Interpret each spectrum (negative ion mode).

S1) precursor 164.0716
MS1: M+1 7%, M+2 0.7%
++++ [> 60 %]: 103.055 [C8H7- (loss of CH3NO2)]
+++ [25–60 %]: 72.011
++ [5–25 %]: 147.050,91.056 [C7H7- (*Cc1ccccc1)],77.043,42.001
+ [≤ 5 %]: 44.997,59.013,118.066,164.073 [C9H10NO2- precursor]
-> Likely Phenylalanine, NC(Cc1ccccc1)C(=O)O (C9H11NO2, [M-H]-). Likely class: Carboxylic acids and derivatives. Confidence 0.72. Observed at 4.1 min.
Structure candidates for C9H11NO2 [M-H]-, most likely first: 0.72 Phenylalanine, NC(Cc1ccccc1)C(=O)O | 0.06 2-amino-2-cyclohepta-1,4,6-trien-1-ylacetic acid, NC(C(=O)O)C1=CCC=CC=C1 | 0.03 C=C1C=CC=C1CC(N)C(=O)O (in silico) | 0.19 something else

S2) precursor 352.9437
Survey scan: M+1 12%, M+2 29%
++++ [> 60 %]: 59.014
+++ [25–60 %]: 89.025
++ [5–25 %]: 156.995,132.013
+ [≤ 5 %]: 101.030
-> Likely salt cluster ion: C6H12O10PK2-. A better scan would help confirm this. Confidence 0.93. Observed at 4.1 min.

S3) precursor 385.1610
++++ [> 60 %]: 164.072 [C9H10NO2-]
++ [5–25 %]: 147.047,119.034 [C4H7O4-],59.014 [C2H3O2-],100.040 [C4H6NO2-],89.022,101.025 [C4H5O3-]
+ [≤ 5 %]: 103.053,72.009
-> Best ion formula, uncertain: C17H25N2O8-. Confidence 0.59. Observed at 4.1 min.

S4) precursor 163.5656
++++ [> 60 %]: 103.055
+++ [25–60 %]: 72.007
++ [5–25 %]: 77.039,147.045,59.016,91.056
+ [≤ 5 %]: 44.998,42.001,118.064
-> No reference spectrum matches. Formula: undetermined. The spectrum may be mixed. Observed at 4.1 min.

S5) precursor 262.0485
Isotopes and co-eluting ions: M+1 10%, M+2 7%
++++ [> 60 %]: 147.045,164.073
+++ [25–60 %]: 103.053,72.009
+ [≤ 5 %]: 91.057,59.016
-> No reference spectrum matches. Formula: undetermined. Neutral losses: H3PO4 to 164.073. Small ions: 72.009 C2H2NO2-. Observed at 4.1 min.

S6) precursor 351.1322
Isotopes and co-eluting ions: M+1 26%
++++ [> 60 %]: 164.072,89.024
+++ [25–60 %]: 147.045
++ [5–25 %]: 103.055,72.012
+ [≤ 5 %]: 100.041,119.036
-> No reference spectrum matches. Candidate ion formulas, none certain: C13H24N2O7P- 0.09. Small ions: 89.024 C3H5O3-. Observed at 4.1 min.

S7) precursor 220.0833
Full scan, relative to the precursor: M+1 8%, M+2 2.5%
++++ [> 60 %]: 116.048
+++ [25–60 %]: 59.016
++ [5–25 %]: 142.060,100.039,41.998 [CNO- (loss of C7H14O5)],56.996,58.028,74.026 [C2H4NO2- (loss of C6H10O4)],82.031,89.021,130.068,157.076
-> Composition C8H14NO6-; not identified further. A better scan would help confirm this. Confidence 0.95. Observed at 4.1 min.

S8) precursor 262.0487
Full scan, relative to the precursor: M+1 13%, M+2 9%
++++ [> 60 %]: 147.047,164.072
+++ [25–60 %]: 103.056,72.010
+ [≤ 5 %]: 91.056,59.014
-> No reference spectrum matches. Candidate ion formulas, none certain: C9H13NO6P- 0.87; C10H13ClNO5- 0.11. If right, neutral C9H14NO6P, [M-H]-. Assuming C9H13NO6P-: peaks explained: 164.072 C9H10NO2-, 103.056 C8H7-, 91.056 C7H7-, 72.010 C2H2NO2-. Neutral losses: H3PO4 to 164.072. Observed at 4.1 min.

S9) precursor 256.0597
++++ [> 60 %]: 59.015 [C2H3O2- (loss of C6H12ClNO4)],60.019
++ [5–25 %]: 147.043,89.026,100.039,164.066,103.057,158.124,164.082
-> Best ion formula, uncertain: C8H15ClNO6-. Likely class: Organooxygen compounds. A better scan would help confirm this. Confidence 0.71. Observed at 4.1 min.

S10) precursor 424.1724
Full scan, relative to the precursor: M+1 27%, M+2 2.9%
++++ [> 60 %]: 203.081
+++ [25–60 %]: 119.036 [C4H7O4-],59.015 [C2H3O2-]
++ [5–25 %]: 100.040 [C4H6NO2-],101.025 [C4H5O3-],103.054 [C8H7-],89.028,72.009 [C2H2NO2-],83.015,116.051 [C8H6N-],142.055,147.047,159.094 [C10H11N2-]
+ [≤ 5 %]: 74.024,142.068,55.019,71.013,186.054,204.081
-> Best ion formula, uncertain: C19H26N3O8-. Confidence 0.67. Observed at 4.1 min.

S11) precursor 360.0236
++++ [> 60 %]: 164.071 [C9H10NO2- (loss of C8H5BrO)]
++ [5–25 %]: 147.045 [C9H7O2-],59.015 [C2H3O2-]
+ [≤ 5 %]: 72.009,103.053
-> Best ion formula, uncertain: C17H15BrNO3-. Confidence 0.59. Observed at 4.1 min.
Structure candidates for C17H16BrNO3 [M-H]-, most likely first: 0.11 2-[[2-(3-bromophenyl)acetyl]amino]-3-phenylpropanoic acid, O=C(Cc1cccc(Br)c1)NC(Cc1ccccc1)C(=O)O | 0.05 O=C(Cc1ccccc1Br)NC(Cc1ccccc1)C(=O)O (in silico) | 0.03 2-[[2-(4-bromophenyl)acetyl]amino]-3-phenylpropanoic acid, O=C(Cc1ccc(Br)cc1)NC(Cc1ccccc1)C(=O)O | 0.81 something else

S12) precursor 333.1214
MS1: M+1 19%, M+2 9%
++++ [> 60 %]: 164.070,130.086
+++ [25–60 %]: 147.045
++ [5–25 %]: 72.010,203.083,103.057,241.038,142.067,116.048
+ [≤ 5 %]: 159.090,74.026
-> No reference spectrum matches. Candidate ion formulas, none certain: C15H17N4O5- 0.11. Small ions: 142.067 C10H8N-, 72.010 C2H2NO2-. Observed at 4.2 min.

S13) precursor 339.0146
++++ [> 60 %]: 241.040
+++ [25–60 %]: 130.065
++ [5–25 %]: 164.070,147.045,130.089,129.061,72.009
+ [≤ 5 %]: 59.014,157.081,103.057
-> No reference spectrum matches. Formula: undetermined. Neutral losses: H3PO4 to 241.040. Small ions: 72.009 C2H2NO2-. Observed at 4.2 min.

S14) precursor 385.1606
++++ [> 60 %]: 164.072 [C9H10NO2-]
++ [5–25 %]: 147.043,119.034 [C4H7O4-],59.014 [C2H3O2-],89.024 [C3H5O3-],100.043,101.023 [C4H5O3-]
+ [≤ 5 %]: 103.056 [C8H7-],72.010,142.050
-> Best ion formula, uncertain: C17H25N2O8-. Confidence 0.59. Observed at 4.2 min.

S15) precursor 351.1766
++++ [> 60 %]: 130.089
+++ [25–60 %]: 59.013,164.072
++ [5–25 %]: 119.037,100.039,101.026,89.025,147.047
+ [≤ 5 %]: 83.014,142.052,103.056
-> Best ion formula, uncertain: C14H27N2O8-. Observed at 4.2 min.

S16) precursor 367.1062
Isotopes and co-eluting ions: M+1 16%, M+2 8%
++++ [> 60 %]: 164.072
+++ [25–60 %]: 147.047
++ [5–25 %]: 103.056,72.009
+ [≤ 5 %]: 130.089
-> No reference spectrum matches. Candidate ion formulas, none certain: C16H20N2O6P- 0.44. Small ions: 103.056 C8H7-, 72.009 C2H2NO2-. Observed at 4.2 min.

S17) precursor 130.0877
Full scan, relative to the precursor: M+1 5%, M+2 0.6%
++++ [> 60 %]: 130.087 [C6H12NO2- precursor]
+++ [25–60 %]: 45.001,66.035 [C4H4N- (loss of C2H8O2)]
++ [5–25 %]: 59.015 [C2H3O2- (loss of C4H9N)],88.040 [C3H6NO2- (loss of C3H6)]
-> Composition C6H12NO2-; not identified further. May be an in-source fragment. Confidence 0.99. Observed at 4.2 min.

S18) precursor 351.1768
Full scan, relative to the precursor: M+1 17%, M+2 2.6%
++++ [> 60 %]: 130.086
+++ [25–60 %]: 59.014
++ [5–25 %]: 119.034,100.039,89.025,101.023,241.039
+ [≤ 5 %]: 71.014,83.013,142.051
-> Best ion formula, uncertain: C14H27N2O8-. Observed at 4.2 min.

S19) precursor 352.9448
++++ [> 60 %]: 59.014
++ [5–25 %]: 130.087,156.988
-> Likely salt cluster ion: C6H12O10PK2-. Confidence 0.95. Observed at 4.2 min.

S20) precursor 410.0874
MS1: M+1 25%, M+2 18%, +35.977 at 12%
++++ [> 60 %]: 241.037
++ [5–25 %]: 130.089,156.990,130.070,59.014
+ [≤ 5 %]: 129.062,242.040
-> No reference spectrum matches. Candidate ion formulas, none certain: C13H20N3O10S- 0.20. Small ions: 59.014 C2H3O2-. Observed at 4.2 min.

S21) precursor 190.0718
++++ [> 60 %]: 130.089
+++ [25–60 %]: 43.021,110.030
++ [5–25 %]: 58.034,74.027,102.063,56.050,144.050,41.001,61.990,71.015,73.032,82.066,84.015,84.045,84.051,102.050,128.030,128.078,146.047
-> Likely formula C7H13NO5 ([M-H]-, ion C7H12NO5-). Some main peaks are unassigned, so the spectrum may be mixed. Observed at 4.2 min.

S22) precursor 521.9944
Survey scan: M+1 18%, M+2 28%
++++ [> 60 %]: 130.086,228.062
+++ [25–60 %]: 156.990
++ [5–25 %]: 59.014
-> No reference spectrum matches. Formula: undetermined. Small ions: 59.014 C2H3O2-. Observed at 4.2 min.

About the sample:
Organism or sample type: Homo sapiens
Mass spectrometer: ABI Sciex 6600 TripleTOF
Strain: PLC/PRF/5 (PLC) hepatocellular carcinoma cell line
Material: Cultured cells
Genotype: wild type
Run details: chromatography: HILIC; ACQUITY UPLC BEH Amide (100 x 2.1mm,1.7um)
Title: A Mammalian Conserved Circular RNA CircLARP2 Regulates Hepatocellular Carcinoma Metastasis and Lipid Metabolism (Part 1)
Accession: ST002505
